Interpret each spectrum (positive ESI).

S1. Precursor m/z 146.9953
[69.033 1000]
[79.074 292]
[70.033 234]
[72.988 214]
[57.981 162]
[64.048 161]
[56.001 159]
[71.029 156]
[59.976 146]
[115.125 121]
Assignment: Likely inorganic or metal-containing ion. This scan alone may not settle the call. tR 0.5 min.

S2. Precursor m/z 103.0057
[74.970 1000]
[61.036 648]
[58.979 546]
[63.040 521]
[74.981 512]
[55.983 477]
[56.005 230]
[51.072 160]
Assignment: Likely inorganic or metal-containing ion. This scan alone may not settle the call. tR 0.5 min.

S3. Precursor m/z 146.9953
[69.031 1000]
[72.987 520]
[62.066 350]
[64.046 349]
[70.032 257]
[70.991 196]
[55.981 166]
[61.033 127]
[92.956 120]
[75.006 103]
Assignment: Likely inorganic or metal-containing ion. This scan alone may not settle the call. tR 0.6 min.

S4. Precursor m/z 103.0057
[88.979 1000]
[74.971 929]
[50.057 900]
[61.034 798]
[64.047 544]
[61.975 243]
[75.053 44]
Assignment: Likely inorganic or metal-containing ion. This scan alone may not settle the call. tR 0.5 min.

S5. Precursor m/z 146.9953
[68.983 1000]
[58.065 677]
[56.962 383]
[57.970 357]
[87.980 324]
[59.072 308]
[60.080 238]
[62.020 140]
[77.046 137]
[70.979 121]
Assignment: Likely inorganic or metal-containing ion. This scan alone may not settle the call. tR 0.6 min.

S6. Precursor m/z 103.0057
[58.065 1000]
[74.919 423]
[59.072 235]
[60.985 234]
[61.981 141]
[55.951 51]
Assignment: Likely inorganic or metal-containing ion. This scan alone may not settle the call. tR 0.6 min.

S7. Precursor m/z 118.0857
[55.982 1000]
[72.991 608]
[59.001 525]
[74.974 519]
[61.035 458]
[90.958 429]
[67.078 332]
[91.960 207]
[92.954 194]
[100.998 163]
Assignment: Tentative composition C5H12NO2+. Some main peaks are unassigned, so the spectrum may be mixed. tR 0.5 min.

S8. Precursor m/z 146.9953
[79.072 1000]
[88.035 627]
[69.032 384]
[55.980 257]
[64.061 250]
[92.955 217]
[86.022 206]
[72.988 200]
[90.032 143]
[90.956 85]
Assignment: Tentative composition C4H4ClN2O2+. This scan alone may not settle the call. Some main peaks are unassigned, so the spectrum may be mixed. tR 0.6 min.

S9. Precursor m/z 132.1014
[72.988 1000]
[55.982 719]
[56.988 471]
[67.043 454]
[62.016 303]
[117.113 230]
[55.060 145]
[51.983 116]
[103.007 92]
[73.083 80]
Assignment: Tentative composition C6H14NO2+. Some main peaks are unassigned, so the spectrum may be mixed. tR 0.7 min.

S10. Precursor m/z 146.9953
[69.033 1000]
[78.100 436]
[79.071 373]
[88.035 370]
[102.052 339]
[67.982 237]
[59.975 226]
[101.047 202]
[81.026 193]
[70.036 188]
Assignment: Tentative composition C4H4ClN2O2+. This scan alone may not settle the call. Some main peaks are unassigned, so the spectrum may be mixed. tR 0.7 min.

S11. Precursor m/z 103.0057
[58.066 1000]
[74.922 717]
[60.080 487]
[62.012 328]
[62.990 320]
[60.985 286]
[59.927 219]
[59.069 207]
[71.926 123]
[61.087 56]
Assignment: No confident formula. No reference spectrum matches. tR 0.6 min.

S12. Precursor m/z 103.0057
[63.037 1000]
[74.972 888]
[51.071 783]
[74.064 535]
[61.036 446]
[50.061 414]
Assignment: Likely inorganic or metal-containing ion. This scan alone may not settle the call. tR 0.6 min.

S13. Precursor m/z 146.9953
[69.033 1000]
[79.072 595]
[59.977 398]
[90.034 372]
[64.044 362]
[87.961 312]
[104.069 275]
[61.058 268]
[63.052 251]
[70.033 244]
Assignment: Likely inorganic or metal-containing ion. This scan alone may not settle the call. tR 0.5 min.

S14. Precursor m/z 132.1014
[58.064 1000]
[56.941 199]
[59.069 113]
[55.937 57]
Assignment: Ion C6H14NO2+, likely [M+H]+ of C6H13NO2; structure open. Class: Carboxylic acids and derivatives. tR 0.6 min.
Annotated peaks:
- 58.064 = C3H8N+ loss of C3H6O2

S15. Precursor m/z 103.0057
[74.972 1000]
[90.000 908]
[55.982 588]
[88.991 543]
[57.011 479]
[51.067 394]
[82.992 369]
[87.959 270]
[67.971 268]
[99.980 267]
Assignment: Likely inorganic or metal-containing ion. This scan alone may not settle the call. tR 0.5 min.

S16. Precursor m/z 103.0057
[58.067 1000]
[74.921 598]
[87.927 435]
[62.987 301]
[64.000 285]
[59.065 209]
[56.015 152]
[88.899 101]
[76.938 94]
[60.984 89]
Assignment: Likely inorganic or metal-containing ion. This scan alone may not settle the call. tR 0.6 min.

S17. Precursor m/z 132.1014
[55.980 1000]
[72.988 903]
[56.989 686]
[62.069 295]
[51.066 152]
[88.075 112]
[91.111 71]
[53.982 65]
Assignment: Ion C6H14NO2+, likely [M+H]+ of C6H13NO2; structure open. Some main peaks are unassigned, so the spectrum may be mixed. tR 0.5 min.

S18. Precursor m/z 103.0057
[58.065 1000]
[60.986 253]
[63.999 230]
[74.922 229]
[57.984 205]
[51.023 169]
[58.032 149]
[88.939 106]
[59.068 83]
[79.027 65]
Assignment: Likely inorganic or metal-containing ion. This scan alone may not settle the call. tR 0.6 min.

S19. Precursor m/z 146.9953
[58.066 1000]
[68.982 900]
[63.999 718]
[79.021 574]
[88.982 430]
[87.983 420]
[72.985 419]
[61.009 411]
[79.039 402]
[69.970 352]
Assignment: Likely inorganic or metal-containing ion. This scan alone may not settle the call. tR 0.7 min.

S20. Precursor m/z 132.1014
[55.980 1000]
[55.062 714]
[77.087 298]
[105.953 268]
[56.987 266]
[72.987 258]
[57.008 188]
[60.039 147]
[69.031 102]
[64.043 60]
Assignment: Composition C6H14NO2+; not identified further. Some main peaks are unassigned, so the spectrum may be mixed. tR 0.6 min.

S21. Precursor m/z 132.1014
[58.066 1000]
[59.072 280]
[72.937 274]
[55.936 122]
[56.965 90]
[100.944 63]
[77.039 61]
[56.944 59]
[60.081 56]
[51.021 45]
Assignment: Ion C6H14NO2+, likely [M+H]+ of C6H13NO2; structure open. tR 0.6 min.
Annotated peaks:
- 58.066 = C3H8N+ loss of C3H6O2
- 60.081 = C3H10N+ loss of C3H4O2

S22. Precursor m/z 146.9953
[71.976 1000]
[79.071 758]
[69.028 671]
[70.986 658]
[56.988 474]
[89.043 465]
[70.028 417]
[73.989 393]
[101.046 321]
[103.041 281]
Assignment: Likely inorganic or metal-containing ion. This scan alone may not settle the call. tR 0.5 min.

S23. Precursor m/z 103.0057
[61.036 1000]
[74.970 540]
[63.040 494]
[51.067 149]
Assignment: Likely inorganic or metal-containing ion. This scan alone may not settle the call. tR 0.5 min.

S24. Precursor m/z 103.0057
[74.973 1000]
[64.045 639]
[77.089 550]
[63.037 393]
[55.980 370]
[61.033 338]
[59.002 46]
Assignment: Likely inorganic or metal-containing ion. This scan alone may not settle the call. tR 0.6 min.

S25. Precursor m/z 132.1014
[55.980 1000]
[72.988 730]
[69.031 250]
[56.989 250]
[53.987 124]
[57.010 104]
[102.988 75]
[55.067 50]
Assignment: Composition C6H14NO2+; not identified further. Some main peaks are unassigned, so the spectrum may be mixed. tR 0.6 min.

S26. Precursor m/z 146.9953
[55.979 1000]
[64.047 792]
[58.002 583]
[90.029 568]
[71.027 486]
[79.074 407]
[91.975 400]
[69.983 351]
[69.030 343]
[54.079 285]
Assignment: Likely inorganic or metal-containing ion. This scan alone may not settle the call. tR 0.5 min.

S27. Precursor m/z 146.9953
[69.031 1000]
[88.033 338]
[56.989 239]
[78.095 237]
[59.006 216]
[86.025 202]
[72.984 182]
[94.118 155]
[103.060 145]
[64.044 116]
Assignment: Tentative composition C4H4ClN2O2+. This scan alone may not settle the call. Some main peaks are unassigned, so the spectrum may be mixed. tR 0.6 min.

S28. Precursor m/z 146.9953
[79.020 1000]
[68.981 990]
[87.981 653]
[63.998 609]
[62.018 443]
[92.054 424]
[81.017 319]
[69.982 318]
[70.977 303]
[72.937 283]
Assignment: Likely inorganic or metal-containing ion. This scan alone may not settle the call. tR 0.6 min.

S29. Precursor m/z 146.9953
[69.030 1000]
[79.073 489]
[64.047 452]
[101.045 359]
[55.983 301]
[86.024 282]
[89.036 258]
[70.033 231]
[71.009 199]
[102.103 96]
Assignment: Tentative composition C4H4ClN2O2+. This scan alone may not settle the call. Some main peaks are unassigned, so the spectrum may be mixed. tR 0.7 min.

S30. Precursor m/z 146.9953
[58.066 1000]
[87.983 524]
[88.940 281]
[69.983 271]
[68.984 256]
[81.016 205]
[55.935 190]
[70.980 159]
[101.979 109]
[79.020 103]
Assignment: Likely inorganic or metal-containing ion. This scan alone may not settle the call. tR 0.6 min.

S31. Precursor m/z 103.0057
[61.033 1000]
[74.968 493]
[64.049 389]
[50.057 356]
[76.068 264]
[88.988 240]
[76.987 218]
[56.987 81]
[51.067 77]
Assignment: Likely inorganic or metal-containing ion. This scan alone may not settle the call. tR 0.6 min.

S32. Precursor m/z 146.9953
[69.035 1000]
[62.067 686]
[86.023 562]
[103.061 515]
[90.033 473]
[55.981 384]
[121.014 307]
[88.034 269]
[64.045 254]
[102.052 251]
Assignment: Likely inorganic or metal-containing ion. This scan alone may not settle the call. tR 0.5 min.

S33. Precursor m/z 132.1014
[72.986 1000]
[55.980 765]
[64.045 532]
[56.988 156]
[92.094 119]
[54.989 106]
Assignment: Composition C6H14NO2+; not identified further. Some main peaks are unassigned, so the spectrum may be mixed. tR 0.5 min.

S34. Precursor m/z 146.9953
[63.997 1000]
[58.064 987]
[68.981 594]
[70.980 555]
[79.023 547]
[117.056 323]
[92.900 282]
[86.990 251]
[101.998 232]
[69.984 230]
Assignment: Likely inorganic or metal-containing ion. This scan alone may not settle the call. tR 0.6 min.

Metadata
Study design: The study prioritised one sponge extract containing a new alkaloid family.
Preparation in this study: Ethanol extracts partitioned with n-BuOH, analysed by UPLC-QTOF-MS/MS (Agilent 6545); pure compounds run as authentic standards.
Method: UPLC-QTOF MS/MS, Agilent 6545
Run type: standard
Study: Marine Specimens Lab
MassIVE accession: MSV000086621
